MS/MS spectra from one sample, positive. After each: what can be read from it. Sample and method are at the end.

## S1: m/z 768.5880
184.0729; 17 (C5H15NO4P+)
627.5338; 29 (C41H71O4+)
760.5885; 5
768.5833; 100 (C44H83NO7P+ precursor)
Call: C44H83NO7P+; most likely C44H82NO7P as [M+H]+. No structure assigned. Estimated probability 0.75. Eluted at 6.8 min.

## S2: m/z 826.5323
621.4879; 1
643.4694; 12
767.4616; 15 (C43H69NaO8P+ loss of C3H9N)
826.5362; 100 (C46H78NNaO8P+ precursor)
Call: C46H78NNaO8P+; most likely C46H78NO8P as [M+Na]+. No structure assigned. Class: Glycerophospholipids. Estimated probability 0.82. Eluted at 5.8 min.

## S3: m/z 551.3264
327.0815; 12
383.1411; 23 (C22H24O4P+)
439.2047; 65 (C26H32O4P+)
495.2643; 47 (C30H40O4P+ loss of C4H8)
551.3292; 100 (C34H48O4P+ precursor)
Call: Tentatively bis(2,4-ditert-butylphenyl) phenyl phosphate, CC(C)(C)c1ccc(OP(=O)(Oc2ccccc2)Oc2ccc(C(C)(C)C)cc2C(C)(C)C)c(C(C)(C)C)c1 (C34H47O4P, [M+H]+). Class: Organic phosphoric acids and derivatives. Estimated probability 0.55. Eluted at 5.6 min.
Possible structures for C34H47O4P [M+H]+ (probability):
bis(2,4-ditert-butylphenyl) phenyl phosphate, CC(C)(C)c1ccc(OP(=O)(Oc2ccccc2)Oc2ccc(C(C)(C)C)cc2C(C)(C)C)c(C(C)(C)C)c1 (0.55)
not listed (0.45)

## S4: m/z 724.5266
335.2580; 5 (C21H35O3+)
337.2736; 11 (C21H37O3+)
339.2895; 33 (C21H39O3+)
386.2448; 17
388.2613; 7
390.2770; 3
460.2823; 1 (C23H43NO6P+)
462.2970; 2 (C23H45NO6P+)
583.5082; 20 (C39H67O3+)
706.5173; 2 (C41H73NO6P+ loss of H2O)
722.2202; 1
724.5277; 100 (C41H75NO7P+ precursor)
Call: Tentatively the lipid PE O-36:5 (C41H74NO7P, [M+H]+). Estimated probability 0.64. Eluted at 6.5 min.

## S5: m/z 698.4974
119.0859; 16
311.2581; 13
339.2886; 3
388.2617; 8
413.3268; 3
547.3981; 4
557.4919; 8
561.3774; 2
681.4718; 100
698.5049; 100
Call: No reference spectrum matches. Ranked ion formulas (unconfirmed): C42H68NO7+ 0.72; C40H69NNaO7+ 0.09; C37H68N3O9+ 0.08. Assuming C42H68NO7+: assigned ions: 681.4718 C42H65O7+, 557.4919 C37H65O3+, 547.3981 C33H55O6+, 311.2581 C19H35O3+, 119.0859 C9H11+. Mass differences fit NH3 to 681.4718. Eluted at 6.2 min.

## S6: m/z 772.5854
184.0729; 21 (C5H15NO4P+)
263.2413; 1
311.2581; 1 (C19H35O3+)
313.2737; 8 (C19H37O3+)
337.2743; 6 (C21H37O3+)
339.2891; 2 (C21H39O3+)
574.5471; 1
575.5028; 14 (C37H67O4+)
592.5545; 1
593.5107; 5 (C37H69O5+)
713.4516; 1
754.6049; 5
755.5695; 1
770.1245; 1
772.5826; 100 (C43H83NO8P+ precursor)
Call: Tentative composition C43H83NO8P+. This scan alone may not settle the call. Estimated probability 0.69. Eluted at 6.8 min.

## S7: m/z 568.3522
327.0770; 5 (C18H16O4P+)
383.1404; 12 (C22H24O4P+)
439.2025; 41 (C26H32O4P+)
495.2646; 33 (C30H40O4P+ loss of C4H11N)
551.3286; 100 (C34H48O4P+ loss of NH3)
568.3552; 17 (C34H51NO4P+ precursor)
Call: C34H51NO4P+; most likely C34H47O4P as [M+NH4]+. No structure assigned. Estimated probability 0.90. Eluted at 5.7 min.
Possible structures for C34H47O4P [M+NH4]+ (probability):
bis(2,4-ditert-butylphenyl) phenyl phosphate, CC(C)(C)c1ccc(OP(=O)(Oc2ccccc2)Oc2ccc(C(C)(C)C)cc2C(C)(C)C)c(C(C)(C)C)c1 (0.22)
CC(C)(C)c1ccc(OP(=O)(Oc2ccc(C(C)(C)C)cc2)Oc2ccc(C(C)(C)C)cc2C(C)(C)C)cc1 (in silico) (0.12)
not listed (0.66)

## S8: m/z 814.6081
184.0729; 3
341.3047; 5 (C21H41O3+)
342.3078; 5
343.3106; 3
627.5344; 16
628.5379; 23
629.5422; 100
673.5167; 3
756.5532; 7
Call: Tentative composition C47H86NNaO6P+. Another ion of the same compound would help confirm this. Estimated probability 0.67. Eluted at 6.0 min.

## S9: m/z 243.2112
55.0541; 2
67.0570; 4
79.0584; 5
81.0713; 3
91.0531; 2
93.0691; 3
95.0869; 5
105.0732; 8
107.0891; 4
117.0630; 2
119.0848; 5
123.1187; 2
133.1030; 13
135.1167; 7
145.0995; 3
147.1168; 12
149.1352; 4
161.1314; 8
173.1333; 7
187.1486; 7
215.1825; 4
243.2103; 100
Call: Tentative composition C18H27+. Eluted at 6.1 min.

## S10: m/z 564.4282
102.9862; 3
120.9953; 24 (C3H5O3S+)
193.0149; 19 (C6H9O5S+)
211.0270; 6 (C6H11O6S+)
289.1819; 18 (C15H29O3S+)
361.2003; 14
379.2127; 17 (C18H35O6S+)
547.4011; 90 (C30H59O6S+ loss of NH3)
564.4277; 100 (C30H62NO6S+ precursor)
Call: Tentatively Propanoic acid, 3,3'-sulfonylbis-, didodecyl ester, CCCCCCCCCCCCOC(=O)CCS(=O)(=O)CCC(=O)OCCCCCCCCCCCC or a related isomer (C30H58O6S, [M+NH4]+). Estimated probability 0.61. Eluted at 5.9 min.
Possible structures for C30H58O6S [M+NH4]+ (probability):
Propanoic acid, 3,3'-sulfonylbis-, didodecyl ester, CCCCCCCCCCCCOC(=O)CCS(=O)(=O)CCC(=O)OCCCCCCCCCCCC (0.61)
not listed (0.39)

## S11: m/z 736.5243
184.0735; 26 (C5H15NO4P+)
185.0772; 8
186.0784; 5
339.2890; 100 (C21H39O3+)
361.2706; 4 (C23H37O3+)
376.2647; 3
398.2450; 55
462.2946; 6 (C23H45NO6P+)
595.5080; 39 (C40H67O3+)
718.5140; 6 (C42H73NO6P+ loss of H2O)
Call: Tentative composition C42H75NO7P+. Class: Glycerophospholipids. Estimated probability 0.78. Eluted at 6.6 min.

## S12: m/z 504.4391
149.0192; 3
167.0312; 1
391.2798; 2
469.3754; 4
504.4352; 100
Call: Composition C30H59NNaO3+; not identified further. Another ion of the same compound would help confirm this. Eluted at 5.6 min.

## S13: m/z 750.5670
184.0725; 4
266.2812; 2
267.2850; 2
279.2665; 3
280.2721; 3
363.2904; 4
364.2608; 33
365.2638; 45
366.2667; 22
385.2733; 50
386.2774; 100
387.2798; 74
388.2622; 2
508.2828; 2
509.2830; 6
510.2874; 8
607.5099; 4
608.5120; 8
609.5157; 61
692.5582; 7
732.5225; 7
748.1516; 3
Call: Tentative composition C40H81NO9P+. This scan alone may not settle the call. Eluted at 6.6 min.

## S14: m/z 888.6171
262.2501; 7
264.2670; 4
585.5225; 8
610.5944; 8
628.6048; 19
646.6190; 3
703.5706; 7
741.4763; 6
790.6528; 100 (C48H88NO7+ loss of H2O4S)
808.6696; 28 (C48H90NO8+ loss of SO3)
828.4996; 14
852.5816; 3
870.5892; 7
Call: Tentatively the lipid SHexCer 42:3;O2 (C48H89NO11S, [M+H]+). Estimated probability 0.97. Eluted at 6.4 min.

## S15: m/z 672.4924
283.2286; 1
285.2417; 21 (C17H33O3+)
290.2836; 1 (C20H36N+)
311.2587; 13 (C19H35O3+)
362.2446; 8 (C18H37NO4P+)
388.2589; 15 (C20H39NO4P+)
399.2766; 1
408.2477; 2 (C19H39NO6P+)
413.2879; 1
427.3167; 1
434.2646; 1 (C21H41NO6P+)
434.2905; 1
441.3203; 1
509.4523; 3 (C32H61O4+)
523.4642; 1
531.4750; 13 (C35H63O3+)
654.4752; 1
670.3516; 1
672.4943; 100 (C37H71NO7P+ precursor)
Call: Tentatively the lipid PE O-32:3 (C37H70NO7P, [M+H]+). Estimated probability 0.65. Eluted at 6.1 min.

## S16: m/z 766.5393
184.0739; 2
577.5187; 81 (C37H69O4+)
623.5064; 29 (C41H67O4+)
625.5151; 9
749.5246; 15
766.5427; 100 (C43H77NO8P+ precursor)
Call: Tentative composition C43H77NO8P+. Estimated probability 0.65. Eluted at 5.8 min.

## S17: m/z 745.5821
184.0730; 15 (C5H15NO4P+)
308.2932; 5 (C20H38NO+)
601.5162; 5
602.5199; 54
728.5396; 11
745.5807; 100 (C41H82N2O7P+ precursor)
Call: Tentatively the lipid SM 36:2;O3 (C41H82N2O7P, [M]+). Estimated probability 0.62. Eluted at 5.9 min.

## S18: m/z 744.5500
184.0734; 15 (C5H15NO4P+)
311.2585; 1
339.2883; 2 (C21H39O3+)
547.4650; 1
582.5440; 1 (C36H72NO4+)
601.5197; 14 (C39H69O4+)
603.5317; 7 (C39H71O4+)
629.5486; 1
685.4247; 1
726.5505; 1
727.5223; 1 (C41H76O8P+ loss of NH3)
744.5544; 100 (C41H79NO8P+ precursor)
Call: Tentative composition C41H79NO8P+. Class: Glycerophospholipids. Estimated probability 0.77. Eluted at 6.0 min.

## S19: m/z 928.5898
651.5344; 100
911.5601; 25 (C49H84O13P+ loss of NH3)
928.5911; 35 (C49H87NO13P+ precursor)
Call: Tentatively the lipid PI 40:6 (C49H83O13P, [M+NH4]+). Estimated probability 0.58. Eluted at 5.8 min.

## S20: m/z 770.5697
184.0724; 14 (C5H15NO4P+)
311.2578; 2 (C19H35O3+)
337.2739; 3 (C21H37O3+)
573.4881; 5 (C37H65O4+)
579.5333; 5 (C37H71O4+)
580.5385; 8
581.5417; 39
591.4957; 3 (C37H67O5+)
627.5374; 4 (C41H71O4+)
711.4423; 5
753.5515; 5
770.5674; 100 (C43H81NO8P+ precursor)
Call: Tentative composition C43H81NO8P+. Eluted at 6.3 min.

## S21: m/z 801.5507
203.1425; 9 (C14H19O+)
219.1737; 100 (C15H23O+)
219.7925; 4
220.0287; 7
220.1443; 7 (C12H18N3O+)
220.2572; 4
560.2749; 3
566.3587; 4
616.3372; 3
672.4005; 4 (C40H54N3O6+)
728.4640; 16 (C44H62N3O6+ loss of C4H11N)
784.5251; 48 (C48H70N3O6+ loss of NH3)
798.9966; 5
801.5520; 59 (C48H73N4O6+ precursor)
Call: Tentatively Irganox 3114, CC(C)(C)c1cc(Cn2c(=O)n(Cc3cc(C(C)(C)C)c(O)c(C(C)(C)C)c3)c(=O)n(Cc3cc(C(C)(C)C)c(O)c(C(C)(C)C)c3)c2=O)cc(C(C)(C)C)c1O (C48H69N3O6, [M+NH4]+). Class: Benzene and substituted derivatives. Estimated probability 0.66. Eluted at 5.7 min.
Possible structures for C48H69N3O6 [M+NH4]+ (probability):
Irganox 3114, CC(C)(C)c1cc(Cn2c(=O)n(Cc3cc(C(C)(C)C)c(O)c(C(C)(C)C)c3)c(=O)n(Cc3cc(C(C)(C)C)c(O)c(C(C)(C)C)c3)c2=O)cc(C(C)(C)C)c1O (0.66)
not listed (0.34)

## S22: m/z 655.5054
149.0747; 4 (C5H13N2OS+)
406.4144; 2
448.4144; 14 (C29H54NO2+)
525.4428; 100
637.4933; 40 (C37H69N2O4S+ loss of H2O)
655.5063; 31 (C37H71N2O5S+ precursor)
Call: Tentative composition C37H71N2O5S+. Estimated probability 0.53. Eluted at 6.6 min.

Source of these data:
Organism: Mus musculus
Study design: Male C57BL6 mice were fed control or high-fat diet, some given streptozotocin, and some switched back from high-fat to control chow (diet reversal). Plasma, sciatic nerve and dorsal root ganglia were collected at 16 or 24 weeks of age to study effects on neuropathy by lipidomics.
Run details: time: 24 weeks of age; material: sciatic nerve; treatment: control diet; strain: C57BL/6
Data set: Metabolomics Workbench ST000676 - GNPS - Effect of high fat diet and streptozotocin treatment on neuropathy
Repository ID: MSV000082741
